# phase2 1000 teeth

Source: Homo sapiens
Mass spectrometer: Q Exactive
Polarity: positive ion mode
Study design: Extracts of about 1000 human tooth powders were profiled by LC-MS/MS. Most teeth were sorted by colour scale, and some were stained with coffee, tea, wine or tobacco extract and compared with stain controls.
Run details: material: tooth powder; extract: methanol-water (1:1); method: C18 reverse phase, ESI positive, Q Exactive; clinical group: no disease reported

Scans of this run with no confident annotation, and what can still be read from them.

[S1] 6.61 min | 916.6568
{89.0597 (rel. int. 22) C4H9O2+; 133.0858 (rel. int. 12) C6H13O3+; 309.2784 (rel. int. 100) C20H37O2+}
Interpretation: Likely CCCCCCCCC=CCCCCCCCC(=O)OCCOCCOCCOCCOCCOCCOCCOCCOCCOCCOCCOCCOCCOCCO or a close isomer (C46H90O16, [M+NH4]+). (p = 0.75).
Possible structures for C46H90O16 [M+NH4]+ (probability): CCCCCCCCC=CCCCCCCCC(=O)OCCOCCOCCOCCOCCOCCOCCOCCOCCOCCOCCOCCOCCOCCO (0.75) | other (0.25)

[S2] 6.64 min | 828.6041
{89.0597 (rel. int. 20) C4H9O2+; 133.0858 (rel. int. 13) C6H13O3+; 177.1120 (rel. int. 3); 309.2783 (rel. int. 100) C20H37O2+}
Interpretation: [M+NH4]+ of C42H82O14; a weak lead is CCCCCCCCC=CCCCCCCCC(=O)OCCOCCOCCOCCOCCOCCOCCOCCOCCOCCOCCOCCO or something close to it. (p = 0.68).
Possible structures for C42H82O14 [M+NH4]+ (probability): CCCCCCCCC=CCCCCCCCC(=O)OCCOCCOCCOCCOCCOCCOCCOCCOCCOCCOCCOCCO (0.68) | other (0.32)

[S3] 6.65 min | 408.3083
{81.0187 (rel. int. 85) CH5O4+; 81.0700 (rel. int. 22) C6H9+; 83.0856 (rel. int. 12) C6H11+; 94.0263 (rel. int. 48) C3H5NNaO+; 95.0855 (rel. int. 27) C7H11+; 109.1011 (rel. int. 22) C8H13+; 113.0081 (rel. int. 8); 118.0864 (rel. int. 24) C5H12NO2+; 121.1012 (rel. int. 12) C9H13+; 136.0733 (rel. int. 11) C6H11NNaO+; 149.1322 (rel. int. 7) C11H17+; 150.0890 (rel. int. 13) C7H13NNaO+; 164.1049 (rel. int. 15) C8H15NNaO+; 178.1205 (rel. int. 16) C9H17NNaO+; 192.1352 (rel. int. 14) C10H19NNaO+; 206.1519 (rel. int. 18) C11H21NNaO+; 236.1615 (rel. int. 29) C12H23NNaO2+; 250.1779 (rel. int. 100) C13H25NNaO2+; 266.1730 (rel. int. 23) C13H25NNaO3+; 363.2720 (rel. int. 13); 373.3099 (rel. int. 14); 408.3028 (rel. int. 9)}
Interpretation: Best ion formula, uncertain: C22H43NNaO4+. (p = 0.56)

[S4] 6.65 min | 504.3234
{263.0464 (rel. int. 24) C13H12O4P+; 319.1090 (rel. int. 46) C17H20O4P+; 375.1719 (rel. int. 100) C21H28O4P+; 431.2343 (rel. int. 41) C25H36O4P+ (C4H11N lost); 487.2969 (rel. int. 24) C29H44O4P+ (NH3 lost)}
Interpretation: Tentatively CC(C)(C)c1cc2c(c(C(C)(C)C)c1)OP(=O)(O)Oc1c(cc(C(C)(C)C)cc1C(C)(C)C)C2 (C29H43O4P, [M+NH4]+). (p = 0.63).
Possible structures for C29H43O4P [M+NH4]+ (probability): CC(C)(C)c1cc2c(c(C(C)(C)C)c1)OP(=O)(O)Oc1c(cc(C(C)(C)C)cc1C(C)(C)C)C2 (0.63) | other (0.37)

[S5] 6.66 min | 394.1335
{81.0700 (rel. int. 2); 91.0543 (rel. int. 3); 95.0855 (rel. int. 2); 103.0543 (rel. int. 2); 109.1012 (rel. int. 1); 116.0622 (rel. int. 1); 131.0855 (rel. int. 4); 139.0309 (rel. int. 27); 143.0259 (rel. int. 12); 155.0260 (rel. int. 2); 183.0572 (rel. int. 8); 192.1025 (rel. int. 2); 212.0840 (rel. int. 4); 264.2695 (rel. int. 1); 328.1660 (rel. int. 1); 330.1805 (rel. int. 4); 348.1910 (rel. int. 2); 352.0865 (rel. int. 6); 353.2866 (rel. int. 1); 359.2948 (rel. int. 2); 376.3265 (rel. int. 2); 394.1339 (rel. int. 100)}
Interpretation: Mass differences fit C3H6 to 352.0865. Fragments with one fitting formula: 131.0855 C10H11+, 109.1012 C8H13+, 103.0543 C8H7+, 95.0855 C7H11+, 91.0543 C7H7+, 81.0700 C6H9+. Ranked ion formulas (unconfirmed): C21H26Cl2NO2+ 0.16.

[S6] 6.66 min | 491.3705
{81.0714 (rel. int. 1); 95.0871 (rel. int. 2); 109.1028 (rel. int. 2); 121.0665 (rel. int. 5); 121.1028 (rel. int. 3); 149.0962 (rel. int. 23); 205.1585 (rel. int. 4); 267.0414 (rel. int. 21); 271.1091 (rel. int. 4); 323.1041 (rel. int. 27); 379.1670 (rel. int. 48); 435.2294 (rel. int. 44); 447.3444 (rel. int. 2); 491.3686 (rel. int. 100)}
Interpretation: Best ion formula, uncertain: C28H52NaO5+. A better scan would help confirm this.

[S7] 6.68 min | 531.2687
{91.0542 (rel. int. 3); 119.0855 (rel. int. 100) C9H11+; 133.0647 (rel. int. 14) C9H9O+; 531.2610 (rel. int. 40)}
Interpretation: Best ion formula, uncertain: C31H40NaO6+. This ion alone may not settle the call. (p = 0.57)

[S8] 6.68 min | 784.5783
{83.0856 (rel. int. 3); 86.0965 (rel. int. 3); 89.0597 (rel. int. 18) C4H9O2+; 133.0859 (rel. int. 12) C6H13O3+; 184.0733 (rel. int. 28) C9H12O4+•; 309.2782 (rel. int. 100) C20H37O2+}
Interpretation: Ion C40H82NO13+, likely [M+NH4]+ of C40H78O13; structure open. A better scan would help confirm this. (p = 0.86).
Possible structures for C40H78O13 [M+NH4]+ (probability): CCCCCCCCC=CCCCCCCCC(=O)OCCOCCOCCOCCOCCOCCOCCOCCOCCOCCOCCO (in silico) (0.16) | other (0.84)

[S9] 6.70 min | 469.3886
{81.0701 (rel. int. 28) C6H9+; 83.0856 (rel. int. 25) C6H11+; 85.0285 (rel. int. 51) C4H5O2+; 85.1013 (rel. int. 11) C6H13+; 93.0699 (rel. int. 14) C7H9+; 95.0855 (rel. int. 32) C7H11+; 97.1012 (rel. int. 26) C7H13+; 107.0855 (rel. int. 14) C8H11+; 109.1012 (rel. int. 24) C8H13+; 111.1169 (rel. int. 13) C8H15+; 121.1012 (rel. int. 20) C9H13+; 123.1168 (rel. int. 13) C9H15+; 133.1011 (rel. int. 15) C10H13+; 135.1167 (rel. int. 19) C10H15+; 147.1168 (rel. int. 12) C11H15+; 149.1325 (rel. int. 14) C11H17+; 161.1326 (rel. int. 11) C12H17+; 291.2316 (rel. int. 55); 349.3470 (rel. int. 12) C24H45O+; 397.3466 (rel. int. 19) C28H45O+ (H8O4 lost); 415.3570 (rel. int. 100) C28H47O2+ (3 H2O lost); 433.3669 (rel. int. 45) C28H49O3+ (2 H2O lost)}
Interpretation: Best ion formula, uncertain: C28H53O5+. (p = 0.71)

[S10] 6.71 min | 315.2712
{77.0059 (rel. int. 3) C2H5OS+; 81.0700 (rel. int. 5) C6H9+; 83.0856 (rel. int. 13) C6H11+; 85.1013 (rel. int. 4) C6H13+; 87.0264 (rel. int. 7) C4H7S+; 91.0213 (rel. int. 2) C3H7OS+; 95.0856 (rel. int. 6) C7H11+; 97.1012 (rel. int. 12) C7H13+; 101.0419 (rel. int. 3) C5H9S+; 105.0368 (rel. int. 1) C4H9OS+; 105.0696 (rel. int. 2); 109.1011 (rel. int. 3) C8H13+; 111.1167 (rel. int. 5) C8H15+; 115.0575 (rel. int. 2) C6H11S+; 119.0527 (rel. int. 1) C5H11OS+; 123.1171 (rel. int. 1) C9H15+; 129.0729 (rel. int. 1) C7H13S+; 133.0679 (rel. int. 2) C6H13OS+; 217.1617 (rel. int. 1) C12H25OS+ (C7H14 lost); 231.1777 (rel. int. 1) C13H27OS+ (C6H12 lost); 297.2592 (rel. int. 3); 315.2714 (rel. int. 100) C19H39OS+ (precursor)}
Interpretation: Ion C19H39OS+, likely [M+H]+ of C19H38OS; structure open. (p = 0.77)

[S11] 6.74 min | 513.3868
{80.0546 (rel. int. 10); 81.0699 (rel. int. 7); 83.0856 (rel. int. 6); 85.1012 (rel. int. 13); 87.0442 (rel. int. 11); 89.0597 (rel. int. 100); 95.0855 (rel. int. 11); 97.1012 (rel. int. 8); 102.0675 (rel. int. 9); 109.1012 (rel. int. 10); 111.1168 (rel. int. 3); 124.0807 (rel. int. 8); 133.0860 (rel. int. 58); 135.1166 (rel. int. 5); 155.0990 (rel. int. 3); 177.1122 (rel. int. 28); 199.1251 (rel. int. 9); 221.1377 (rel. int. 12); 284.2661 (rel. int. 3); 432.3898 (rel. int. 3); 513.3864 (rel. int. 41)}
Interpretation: Fragments with one fitting formula: 135.1166 C10H15+, 133.0860 C6H13O3+, 109.1012 C8H13+, 97.1012 C7H13+, 95.0855 C7H11+, 89.0597 C4H9O2+, 87.0442 C4H7O2+, 85.1012 C6H13+, 83.0856 C6H11+, 81.0699 C6H9+. Possible markers: 133.0860 (polyethylene glycol unit), 89.0597 (polyethylene glycol unit).

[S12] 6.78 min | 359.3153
{81.0701 (rel. int. 41) C6H9+; 83.0857 (rel. int. 31) C6H11+; 85.1013 (rel. int. 35) C6H13+; 95.0494 (rel. int. 5) C6H7O+; 95.0855 (rel. int. 70) C7H11+; 97.1012 (rel. int. 37) C7H13+; 107.0856 (rel. int. 6) C8H11+; 109.1013 (rel. int. 43) C8H13+; 111.1168 (rel. int. 15) C8H15+; 119.0856 (rel. int. 5) C9H11+; 121.1014 (rel. int. 7) C9H13+; 123.1167 (rel. int. 23) C9H15+; 135.1169 (rel. int. 6) C10H15+; 137.1324 (rel. int. 6) C10H17+; 145.1011 (rel. int. 4) C11H13+; 149.1327 (rel. int. 6) C11H17+; 161.1329 (rel. int. 4) C12H17+; 163.1486 (rel. int. 4); 201.1635 (rel. int. 4); 267.2684 (rel. int. 15) C18H35O+ (C3H8O3 lost); 285.2789 (rel. int. 5) C18H37O2+ (C3H6O2 lost); 341.3072 (rel. int. 100)}
Interpretation: Probably MG 18:0, C21H42O4, as [M+H]+. (p = 0.78)

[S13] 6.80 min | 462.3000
{81.0699 (rel. int. 6) C6H9+; 95.0855 (rel. int. 6) C7H11+; 105.0698 (rel. int. 4); 107.0851 (rel. int. 5) C8H11+; 109.1012 (rel. int. 5) C8H13+; 115.0390 (rel. int. 5) C5H7O3+; 119.0857 (rel. int. 6) C9H11+; 121.1011 (rel. int. 4) C9H13+; 149.0961 (rel. int. 12) C10H13O+; 163.0990 (rel. int. 7); 164.1070 (rel. int. 8) C10H14NO+; 312.1953 (rel. int. 100) C20H26NO2+; 313.2747 (rel. int. 5); 421.2507 (rel. int. 11); 427.3078 (rel. int. 6)}
Interpretation: Best ion formula, uncertain: C30H40NO3+. (p = 0.51)

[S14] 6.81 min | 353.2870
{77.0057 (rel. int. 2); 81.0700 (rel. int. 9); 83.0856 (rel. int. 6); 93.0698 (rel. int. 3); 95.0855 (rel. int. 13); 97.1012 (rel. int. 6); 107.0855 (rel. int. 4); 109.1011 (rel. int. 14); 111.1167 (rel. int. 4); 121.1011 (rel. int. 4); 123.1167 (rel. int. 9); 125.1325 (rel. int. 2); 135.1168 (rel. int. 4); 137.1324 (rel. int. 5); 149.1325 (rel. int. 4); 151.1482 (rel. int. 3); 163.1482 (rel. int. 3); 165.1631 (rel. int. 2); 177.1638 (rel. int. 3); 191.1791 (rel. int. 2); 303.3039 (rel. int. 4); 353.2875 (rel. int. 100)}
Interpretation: Ranked ion formulas (unconfirmed): C22H41OS+ 0.50. Assuming C22H41OS+: fragments: 303.3039 C22H39+, 191.1791 C14H23+, 177.1638 C13H21+, 165.1631 C12H21+, 163.1482 C12H19+, 151.1482 C11H19+, 149.1325 C11H17+, 137.1324 C10H17+, 135.1168 C10H15+, 125.1325 C9H17+, 123.1167 C9H15+, 121.1011 C9H13+, 111.1167 C8H15+, 109.1011 C8H13+, 107.0855 C8H11+, 97.1012 C7H13+, 95.0855 C7H11+, 93.0698 C7H9+, 83.0856 C6H11+, 81.0700 C6H9+, 77.0057 C2H5OS+.

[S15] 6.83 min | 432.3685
{81.0700 (rel. int. 7) C6H9+; 95.0854 (rel. int. 6) C7H11+; 107.0857 (rel. int. 12) C8H11+; 109.1011 (rel. int. 5) C8H13+; 119.0856 (rel. int. 87) C9H11+; 121.1012 (rel. int. 5) C9H13+; 135.0804 (rel. int. 25) C9H11O+; 309.2782 (rel. int. 100); 320.1134 (rel. int. 5); 376.1748 (rel. int. 10)}
Interpretation: Ion C24H50NO5+, likely [M+NH4]+ of C24H46O5; structure open. Likely class: Fatty Acyls. (p = 0.88).
Possible structures for C24H46O5 [M+NH4]+ (probability): 2-[2-(2-hydroxyethoxy)ethoxy]ethyl (Z)-octadec-9-enoate, CCCCCCCCC=CCCCCCCCC(=O)OCCOCCOCCO (0.50) | other (0.50)
